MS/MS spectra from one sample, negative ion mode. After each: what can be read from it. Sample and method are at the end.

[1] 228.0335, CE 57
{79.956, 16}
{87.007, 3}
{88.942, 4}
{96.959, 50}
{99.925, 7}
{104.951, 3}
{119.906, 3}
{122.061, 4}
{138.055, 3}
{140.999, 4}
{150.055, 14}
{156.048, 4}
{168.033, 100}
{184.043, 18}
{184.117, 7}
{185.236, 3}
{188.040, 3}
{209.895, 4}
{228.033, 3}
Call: The ion is C9H10NO4S-. A better scan would help confirm this. The spectrum may be mixed. It comes off at 1.5 min.

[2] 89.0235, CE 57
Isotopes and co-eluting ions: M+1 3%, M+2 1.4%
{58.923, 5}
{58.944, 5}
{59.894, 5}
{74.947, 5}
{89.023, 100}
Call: The ion is C3H5O3-. A better scan would help confirm this. It comes off at 1.5 min.

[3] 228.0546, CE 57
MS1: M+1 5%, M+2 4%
{79.956, 19}
{86.990, 4}
{95.951, 5}
{96.959, 53} [HO4S-]
{99.925, 4}
{102.923, 3}
{111.036, 3}
{115.920, 4}
{119.869, 3}
{120.063, 3}
{122.061, 6}
{126.055, 3}
{138.055, 3}
{150.056, 18}
{151.062, 4}
{156.048, 8}
{168.033, 100} [C4H10NO4S- (C2H4O2 lost)]
{184.044, 27}
{184.116, 4}
Call: Likely formula C4H11NO4S ([M+CH3COO]-, ion C6H14NO6S-). Class: Organic sulfuric acids and derivatives. It comes off at 1.5 min.
Chance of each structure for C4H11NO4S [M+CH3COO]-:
  0.10 [2-(dimethylamino)ethoxy]sulfonic acid, CN(C)CCOS(=O)(=O)O
  0.04 (2-amino-2-methylpropyl) hydrogen sulfate, CC(C)(N)COS(=O)(=O)O
  0.03 2-(ethylamino)ethyl hydrogen sulfate, CCNCCOS(=O)(=O)O
  0.83 none of these

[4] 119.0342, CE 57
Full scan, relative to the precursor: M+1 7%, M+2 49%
{53.482, 15}
{59.013, 100} [C2H3O2- (C2H4O2 lost)]
{65.611, 15}
{66.532, 14}
{79.433, 14}
{80.385, 15}
{100.917, 14}
Call: The ion is C4H7O4-. A better scan would help confirm this. It comes off at 1.5 min.

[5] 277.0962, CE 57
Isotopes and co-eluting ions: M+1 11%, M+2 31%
{79.957, 93}
{118.892, 19}
{127.019, 19}
{241.120, 100} [C11H17N2O4- (HCl lost)]
Call: Likely formula C11H18N2O4 ([M+Cl]-, ion C11H18ClN2O4-). Class: Carboxylic acids and derivatives. This ion alone may not settle the call. It comes off at 1.6 min.

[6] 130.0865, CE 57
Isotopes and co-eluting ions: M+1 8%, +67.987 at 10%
{55.655, 11}
{62.021, 11}
{88.039, 58} [C3H6NO2- (C3H6 lost)]
{113.380, 11}
{130.087, 100} [C6H12NO2- (precursor)]
Call: Likely formula C6H13NO2 ([M-H]-, ion C6H12NO2-). A better scan would help confirm this. It comes off at 1.6 min.
Chance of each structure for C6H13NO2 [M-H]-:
  0.27 Isoleucine, CCC(C)C(N)C(=O)O
  0.73 none of these

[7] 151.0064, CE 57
{79.956, 3}
{80.964, 100} [HO3S- (C4H6O lost)]
{123.054, 2}
{151.006, 7} [C4H7O4S- (precursor)]
Call: Likely formula C4H8O4S ([M-H]-, ion C4H7O4S-). It comes off at 1.6 min.
Chance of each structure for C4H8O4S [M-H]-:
  0.10 3-oxobutane-1-sulfonic acid, CC(=O)CCS(=O)(=O)O
  0.08 1-hydroxybut-2-ene-1-sulfonic acid, CC=CC(O)S(=O)(=O)O
  0.07 C=C(CO)CS(=O)(=O)O (in silico)
  0.75 none of these

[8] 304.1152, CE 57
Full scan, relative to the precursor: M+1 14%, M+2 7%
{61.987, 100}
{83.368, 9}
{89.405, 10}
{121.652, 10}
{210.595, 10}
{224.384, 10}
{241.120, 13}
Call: Ion formula probably C11H18N3O7-. Class: Carboxylic acids and derivatives. It comes off at 1.6 min.

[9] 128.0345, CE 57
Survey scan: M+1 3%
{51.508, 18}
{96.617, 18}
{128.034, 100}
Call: Ion formula probably C5H6NO3-. A better scan would help confirm this. It comes off at 1.6 min.

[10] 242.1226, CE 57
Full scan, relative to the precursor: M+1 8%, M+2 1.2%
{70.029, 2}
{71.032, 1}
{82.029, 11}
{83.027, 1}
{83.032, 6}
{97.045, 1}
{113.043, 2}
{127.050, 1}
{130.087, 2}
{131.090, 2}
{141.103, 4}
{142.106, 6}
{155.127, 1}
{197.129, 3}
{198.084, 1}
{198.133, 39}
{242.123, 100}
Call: The ion is C11H17N2O4-. The selected precursor is its M+1 isotope peak. It comes off at 1.6 min.

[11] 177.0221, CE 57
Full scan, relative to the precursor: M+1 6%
{59.013, 15} [C2H3O2-]
{71.049, 15} [C4H7O-]
{73.011, 26} [C3H5S-]
{81.034, 59} [C5H5O- (CH4O3S lost)]
{87.008, 68} [C3H3O3- (C3H6OS lost)]
{92.995, 100}
{99.044, 21} [C5H7O2- (CH2O2S lost)]
{103.021, 30} [C4H7OS- (C2H2O3 lost)]
{113.001, 25}
{115.039, 15} [C5H7O3- (CH2OS lost)]
{177.021, 46} [C6H9O4S- (precursor)]
Call: Ion formula probably C6H9O4S-. It comes off at 1.6 min.

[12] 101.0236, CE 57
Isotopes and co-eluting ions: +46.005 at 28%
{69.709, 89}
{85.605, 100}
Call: Ion formula probably C4H5O3-. This ion alone may not settle the call. It comes off at 1.6 min.

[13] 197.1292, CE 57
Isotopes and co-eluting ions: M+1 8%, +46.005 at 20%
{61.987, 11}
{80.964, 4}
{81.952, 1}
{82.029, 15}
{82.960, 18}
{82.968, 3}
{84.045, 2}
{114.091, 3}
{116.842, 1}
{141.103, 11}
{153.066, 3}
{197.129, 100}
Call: The ion is C10H17N2O2-. It comes off at 1.6 min.

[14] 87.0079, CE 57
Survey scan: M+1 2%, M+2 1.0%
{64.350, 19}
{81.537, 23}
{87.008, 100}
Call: The ion is C3H3O3-. May be an in-source fragment. It comes off at 1.6 min.

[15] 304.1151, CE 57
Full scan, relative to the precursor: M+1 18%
{59.982, 6}
{61.987, 100}
{116.880, 6}
{197.130, 8} [C10H17N2O2-]
{241.117, 13}
Call: Ion formula probably C11H18N3O7-. Class: Carboxylic acids and derivatives. It comes off at 1.6 min.

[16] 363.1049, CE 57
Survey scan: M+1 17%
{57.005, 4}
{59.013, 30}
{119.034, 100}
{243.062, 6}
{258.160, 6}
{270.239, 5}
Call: Ranked ion formulas (unconfirmed): C13H19N2O10- (score 0.35, explains 73%); C17H20ClN4OS- (score 0.27, explains 82%). It comes off at 1.6 min.

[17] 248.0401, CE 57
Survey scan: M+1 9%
{68.995, 65} [CF3-]
{112.962, 3}
{112.985, 100} [C2F3O2-]
{216.972, 2}
{218.011, 2}
Call: [M+CF3COO]- of C5H5N5, probably Adenine, Nc1nc[nH]c2ncnc1-2. This ion alone may not settle the call. It comes off at 1.7 min.

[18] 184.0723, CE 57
{87.055, 29} [C3H7N2O- (C4H3NO2 lost)]
{92.859, 13}
{96.008, 20} [C4H2NO2- (C3H8N2O lost)]
{97.040, 17} [C4H5N2O- (C3H5NO2 lost)]
{98.024, 30} [C4H4NO2- (C3H6N2O lost)]
{102.881, 12}
{111.019, 14} [C4H3N2O2- (C3H7NO lost)]
{123.056, 37} [C6H7N2O- (CH3NO2 lost)]
{125.035, 54} [C5H5N2O2- (C2H5NO lost)]
{128.052, 12}
{141.066, 23} [C6H9N2O2- (HNCO lost)]
{166.062, 37} [C7H8N3O2- (H2O lost)]
{184.073, 100} [C7H10N3O3- (precursor)]
Call: Tentatively 2-(5-methyl-3,6-dioxopiperazin-2-yl)acetamide, CC1NC(=O)C(CC(N)=O)NC1=O or a related isomer (C7H11N3O3, [M-H]-). Class: Carboxylic acids and derivatives. It comes off at 1.7 min.
Chance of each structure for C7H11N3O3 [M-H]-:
  0.66 2-(5-methyl-3,6-dioxopiperazin-2-yl)acetamide, CC1NC(=O)C(CC(N)=O)NC1=O
  0.34 none of these

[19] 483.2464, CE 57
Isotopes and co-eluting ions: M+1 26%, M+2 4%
{82.029, 12} [C4H4NO-]
{197.129, 47} [C10H17N2O2-]
{241.119, 100} [C11H17N2O4-]
{261.890, 9}
Call: Ion formula probably C22H35N4O8-. It comes off at 1.7 min.

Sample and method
Acquired on: Thermo Q Exactive HF hybrid Orbitrap
Study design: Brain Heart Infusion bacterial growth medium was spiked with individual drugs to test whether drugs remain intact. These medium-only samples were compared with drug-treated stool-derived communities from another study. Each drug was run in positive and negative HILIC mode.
Material: bacterial growth medium
Treatment: Buspironehydrochloride
Run type: medium control
Medium: Brain Heart Infusion
Dose: 20 µM
Project: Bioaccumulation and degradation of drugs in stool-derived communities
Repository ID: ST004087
